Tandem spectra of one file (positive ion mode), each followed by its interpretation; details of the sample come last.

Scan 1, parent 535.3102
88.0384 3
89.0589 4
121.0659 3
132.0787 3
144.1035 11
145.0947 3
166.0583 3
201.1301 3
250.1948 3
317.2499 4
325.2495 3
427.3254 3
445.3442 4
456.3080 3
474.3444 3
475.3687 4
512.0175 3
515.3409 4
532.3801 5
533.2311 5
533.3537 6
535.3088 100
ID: Ion formula probably C24H48NaO11+. Another ion of the same compound would help confirm this. RT = 4.3 min

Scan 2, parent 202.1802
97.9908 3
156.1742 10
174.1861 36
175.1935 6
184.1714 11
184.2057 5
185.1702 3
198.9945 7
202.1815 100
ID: Ion C11H24NO2+, likely [M+H]+ of C11H23NO2; structure open. A better scan would help confirm this. (p = 0.84). RT = 4.3 min.
Peak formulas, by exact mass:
- 156.1742: C10H22N+ (loss of CH2O2)
- 174.1861: C10H24NO+ (loss of CO)
- 202.1815: C11H24NO2+ precursor

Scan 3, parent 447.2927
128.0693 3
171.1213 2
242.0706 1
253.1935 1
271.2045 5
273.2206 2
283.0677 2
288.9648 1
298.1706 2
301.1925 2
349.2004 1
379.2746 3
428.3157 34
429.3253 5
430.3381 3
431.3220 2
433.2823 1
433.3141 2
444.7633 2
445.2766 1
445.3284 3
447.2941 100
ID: Ion formula probably C21H44NaO8+. Another ion of the same compound would help confirm this. RT = 4.0 min

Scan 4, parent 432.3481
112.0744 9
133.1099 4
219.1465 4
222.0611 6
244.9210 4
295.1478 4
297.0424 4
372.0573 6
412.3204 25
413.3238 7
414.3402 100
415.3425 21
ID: The ion is C27H46NO3+. A better scan would help confirm this. RT = 4.3 min

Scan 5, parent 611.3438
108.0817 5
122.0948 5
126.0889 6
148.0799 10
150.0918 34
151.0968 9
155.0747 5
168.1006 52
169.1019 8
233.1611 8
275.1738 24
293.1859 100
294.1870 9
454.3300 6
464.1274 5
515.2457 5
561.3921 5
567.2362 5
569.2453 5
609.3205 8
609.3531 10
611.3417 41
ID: Ion C33H47N4O7+, likely [M+H]+ of C33H46N4O7; structure open. Class: Tetrapyrroles and derivatives. A better scan would help confirm this. (p = 0.79). RT = 4.2 min.
Peak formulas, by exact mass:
- 108.0817: C7H10N+
- 150.0918: C9H12NO+
- 168.1006: C7H12N4O+•
- 233.1611: C9H21N4O3+
- 275.1738: C16H23N2O2+
- 293.1859: C16H25N2O3+
- 611.3417: C33H47N4O7+ precursor

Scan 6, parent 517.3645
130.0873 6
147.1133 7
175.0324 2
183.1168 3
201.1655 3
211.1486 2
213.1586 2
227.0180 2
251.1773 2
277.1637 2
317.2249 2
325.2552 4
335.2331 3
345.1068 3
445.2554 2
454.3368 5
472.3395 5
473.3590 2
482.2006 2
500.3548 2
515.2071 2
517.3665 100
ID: Ion formula probably C30H49N2O5+. RT = 4.1 min

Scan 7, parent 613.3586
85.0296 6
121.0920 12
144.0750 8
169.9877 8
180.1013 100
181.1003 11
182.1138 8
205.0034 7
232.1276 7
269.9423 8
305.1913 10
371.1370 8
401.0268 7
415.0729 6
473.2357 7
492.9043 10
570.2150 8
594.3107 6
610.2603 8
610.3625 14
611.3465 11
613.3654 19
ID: Ion C33H49N4O7+, likely [M+H]+ of C33H48N4O7; structure open. A better scan would help confirm this. (p = 0.70). RT = 4.0 min.
Peak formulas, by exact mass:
- 180.1013: C10H14NO2+
- 181.1003: C14H13+
- 182.1138: C5H16N3O4+
- 305.1913: C22H25O+
- 613.3654: C33H49N4O7+ precursor

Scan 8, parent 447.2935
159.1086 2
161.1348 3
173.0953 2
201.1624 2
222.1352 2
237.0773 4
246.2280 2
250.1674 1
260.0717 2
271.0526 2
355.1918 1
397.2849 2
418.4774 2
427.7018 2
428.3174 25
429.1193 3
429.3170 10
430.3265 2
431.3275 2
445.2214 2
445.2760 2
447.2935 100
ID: Ion formula probably C21H44NaO8+. Another ion of the same compound would help confirm this. RT = 4.0 min

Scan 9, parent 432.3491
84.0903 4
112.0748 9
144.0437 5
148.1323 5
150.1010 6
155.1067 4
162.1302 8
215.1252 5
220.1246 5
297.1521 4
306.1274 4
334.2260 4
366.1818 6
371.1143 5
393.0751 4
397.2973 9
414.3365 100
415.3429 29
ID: Ion formula probably C27H46NO3+. A better scan would help confirm this. (p = 0.90). RT = 4.1 min.
Peak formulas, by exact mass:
- 112.0748: C6H10NO+
- 144.0437: C9H6NO+
- 148.1323: C7H18NO2+
- 155.1067: C9H15O2+
- 414.3365: C27H44NO2+ (loss of H2O)
- 415.3429: C27H45NO2+•

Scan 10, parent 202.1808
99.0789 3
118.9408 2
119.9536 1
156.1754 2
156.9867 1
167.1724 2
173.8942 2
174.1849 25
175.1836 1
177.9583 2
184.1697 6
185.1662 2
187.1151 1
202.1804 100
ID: Ion C11H24NO2+, likely [M+H]+ of C11H23NO2; structure open. (p = 0.85). RT = 4.3 min.
Peak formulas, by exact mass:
- 156.1754: C10H22N+ (loss of CH2O2)
- 174.1849: C10H24NO+ (loss of CO)
- 184.1697: C11H22NO+ (loss of H2O)
- 202.1804: C11H24NO2+ precursor

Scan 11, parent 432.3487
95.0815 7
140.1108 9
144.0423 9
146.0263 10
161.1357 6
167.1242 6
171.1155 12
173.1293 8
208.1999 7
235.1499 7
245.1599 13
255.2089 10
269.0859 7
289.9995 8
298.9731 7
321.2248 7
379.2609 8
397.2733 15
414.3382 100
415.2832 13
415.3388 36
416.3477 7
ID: The ion is C27H46NO3+. A better scan would help confirm this. (p = 0.95). RT = 4.1 min.
Peak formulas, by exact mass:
- 414.3382: C27H44NO2+ (loss of H2O)

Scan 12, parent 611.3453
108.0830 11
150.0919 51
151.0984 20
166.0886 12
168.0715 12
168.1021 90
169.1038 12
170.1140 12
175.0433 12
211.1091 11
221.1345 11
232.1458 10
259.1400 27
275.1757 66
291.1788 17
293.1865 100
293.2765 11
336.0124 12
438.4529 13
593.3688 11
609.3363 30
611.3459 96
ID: Ion C33H47N4O7+, likely [M+H]+ of C33H46N4O7; structure open. A better scan would help confirm this. (p = 0.75). RT = 4.2 min.
Peak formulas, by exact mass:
- 150.0919: C9H12NO+
- 151.0984: C7H11N4+
- 168.1021: C9H14NO2+
- 211.1091: C13H13N3+•
- 259.1400: C10H19N4O4+
- 275.1757: C16H23N2O2+
- 293.1865: C16H25N2O3+
- 611.3459: C33H47N4O7+ precursor

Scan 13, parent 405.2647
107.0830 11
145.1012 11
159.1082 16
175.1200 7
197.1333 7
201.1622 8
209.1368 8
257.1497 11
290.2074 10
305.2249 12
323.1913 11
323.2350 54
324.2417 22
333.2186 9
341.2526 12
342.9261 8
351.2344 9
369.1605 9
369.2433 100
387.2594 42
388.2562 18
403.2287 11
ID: Ion C24H37O5+, likely [M+H]+ of C24H36O5; structure open. Class: Steroids and steroid derivatives. (p = 0.78). RT = 4.0 min.
Peak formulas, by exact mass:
- 145.1012: C11H13+
- 197.1333: C15H17+
- 305.2249: C23H29+
- 323.2350: C23H31O+ (loss of CH6O4)
- 369.2433: C24H33O3+ (loss of 2 H2O)
Ranked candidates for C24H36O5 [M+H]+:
- 3alpha,11-Dihydroxy-12-oxo-5beta-chol-9(11)-en-24-oic Acid, CC(CCC(=O)O)C1CCC2C3CCC4CC(O)CCC4(C)C3=C(O)C(=O)C12C, p=0.05
- 2beta,3beta-Dihydroxy-6-oxo-5alpha-chol-7-en-24-oic acid, CC(CCC(=O)O)C1CCC2C3=CC(=O)C4CC(O)C(O)CC4(C)C3CCC21C, p=0.05
- something else, p=0.90

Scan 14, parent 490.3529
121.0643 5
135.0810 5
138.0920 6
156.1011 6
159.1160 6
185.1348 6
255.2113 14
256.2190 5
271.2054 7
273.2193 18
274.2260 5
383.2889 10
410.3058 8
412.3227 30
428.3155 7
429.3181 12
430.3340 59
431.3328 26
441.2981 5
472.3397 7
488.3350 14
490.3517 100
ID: Ion C29H48NO5+, likely [M+H]+ of C29H47NO5; structure open. Class: Steroids and steroid derivatives. (p = 0.84). RT = 4.4 min.
Peak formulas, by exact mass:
- 121.0643: C8H9O+
- 135.0810: C9H11O+
- 138.0920: C8H12NO+
- 156.1011: C8H14NO2+
- 159.1160: C12H15+
- 255.2113: C19H27+
- 271.2054: C19H27O+
- 410.3058: C27H40NO2+ (loss of C2H8O3)
- 412.3227: C27H42NO2+ (loss of C2H6O3)
- 428.3155: C27H42NO3+ (loss of C2H6O2)
- 430.3340: C27H44NO3+ (loss of C2H4O2)
- 441.2981: C28H41O4+ (loss of CH7NO)
- 472.3397: C29H46NO4+ (loss of H2O)
- 490.3517: C29H48NO5+ precursor
Ranked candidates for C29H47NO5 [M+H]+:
- CC(=O)OC1CC(CO)CNC12OC1CC3C4CCC5CC(O)CCC5(C)C4CCC3(C)C1C2C (in silico), p=0.10
- CC(=O)OC1CCC2(C)C(CCC3C2CCC2(C)C3CC3OC4(NCC(CO)CC4O)C(C)C32)C1 (in silico), p=0.03
- something else, p=0.87

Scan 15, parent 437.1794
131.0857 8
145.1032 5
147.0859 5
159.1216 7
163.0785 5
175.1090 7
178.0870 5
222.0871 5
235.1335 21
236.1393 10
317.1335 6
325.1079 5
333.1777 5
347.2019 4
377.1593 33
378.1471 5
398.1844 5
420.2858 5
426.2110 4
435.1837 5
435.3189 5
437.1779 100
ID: The ion is C20H30NaO9+. A better scan would help confirm this. RT = 4.2 min

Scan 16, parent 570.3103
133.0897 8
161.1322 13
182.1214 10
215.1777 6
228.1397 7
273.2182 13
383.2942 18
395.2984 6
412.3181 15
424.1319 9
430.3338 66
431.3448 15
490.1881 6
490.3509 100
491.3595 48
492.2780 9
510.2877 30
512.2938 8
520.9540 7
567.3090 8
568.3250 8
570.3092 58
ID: Ion formula probably C29H48NO8S+. (p = 0.84). RT = 4.2 min.
Peak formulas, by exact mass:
- 161.1322: C12H17+
- 383.2942: C26H39O2+
- 490.3509: C29H48NO5+ (loss of SO3)
- 492.2780: C27H42NO5S+ (loss of C2H6O3)
- 510.2877: C27H44NO6S+ (loss of C2H4O2)
- 570.3092: C29H48NO8S+ precursor

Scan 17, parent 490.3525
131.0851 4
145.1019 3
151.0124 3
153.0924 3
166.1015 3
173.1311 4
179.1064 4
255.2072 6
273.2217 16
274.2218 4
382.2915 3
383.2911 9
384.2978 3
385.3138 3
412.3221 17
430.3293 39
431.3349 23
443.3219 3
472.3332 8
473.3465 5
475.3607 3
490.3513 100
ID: Ion formula probably C29H48NO5+. (p = 0.77). RT = 4.2 min.
Peak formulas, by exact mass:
- 131.0851: C10H11+
- 145.1019: C11H13+
- 179.1064: C11H15O2+
- 273.2217: C19H29O+
- 412.3221: C27H42NO2+ (loss of C2H6O3)
- 430.3293: C27H44NO3+ (loss of C2H4O2)
- 490.3513: C29H48NO5+ precursor

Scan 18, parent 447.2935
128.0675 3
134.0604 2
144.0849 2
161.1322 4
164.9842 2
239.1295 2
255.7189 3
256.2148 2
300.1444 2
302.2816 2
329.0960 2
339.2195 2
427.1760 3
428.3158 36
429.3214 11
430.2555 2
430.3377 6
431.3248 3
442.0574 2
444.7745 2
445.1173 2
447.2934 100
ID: Ion formula probably C21H44NaO8+. Another ion of the same compound would help confirm this. RT = 4.0 min

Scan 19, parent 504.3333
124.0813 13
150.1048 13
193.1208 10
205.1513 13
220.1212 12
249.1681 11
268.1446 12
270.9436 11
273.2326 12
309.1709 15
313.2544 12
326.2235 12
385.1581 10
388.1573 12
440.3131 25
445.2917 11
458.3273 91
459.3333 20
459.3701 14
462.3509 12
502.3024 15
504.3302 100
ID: Ion formula probably C29H46NO6+. A better scan would help confirm this. RT = 4.0 min

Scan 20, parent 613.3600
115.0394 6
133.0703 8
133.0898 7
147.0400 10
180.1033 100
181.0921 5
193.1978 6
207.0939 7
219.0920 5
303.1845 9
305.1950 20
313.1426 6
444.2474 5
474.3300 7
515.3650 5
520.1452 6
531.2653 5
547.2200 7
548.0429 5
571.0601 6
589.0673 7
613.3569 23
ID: Ion formula probably C33H49N4O7+. RT = 4.1 min

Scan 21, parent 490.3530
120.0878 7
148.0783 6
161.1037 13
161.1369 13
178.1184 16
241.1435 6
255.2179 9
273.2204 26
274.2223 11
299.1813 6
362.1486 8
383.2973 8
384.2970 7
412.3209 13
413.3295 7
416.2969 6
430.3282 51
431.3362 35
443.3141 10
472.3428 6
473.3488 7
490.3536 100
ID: The ion is C29H48NO5+. RT = 4.2 min

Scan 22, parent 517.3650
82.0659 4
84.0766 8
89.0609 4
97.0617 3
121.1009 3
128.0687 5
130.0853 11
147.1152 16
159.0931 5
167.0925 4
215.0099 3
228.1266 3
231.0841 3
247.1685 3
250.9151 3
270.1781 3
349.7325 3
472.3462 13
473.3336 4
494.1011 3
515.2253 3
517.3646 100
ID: Small ions: 121.1009 C9H13+, 82.0659 C5H8N+. No formula scored well. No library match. RT = 4.1 min

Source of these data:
Source: Homo sapiens
Acquired on: maXis impact HD
Sample: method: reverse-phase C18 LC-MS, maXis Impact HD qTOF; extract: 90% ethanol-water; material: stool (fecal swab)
Dataset: American Gut Phase 1 - Metabolomics
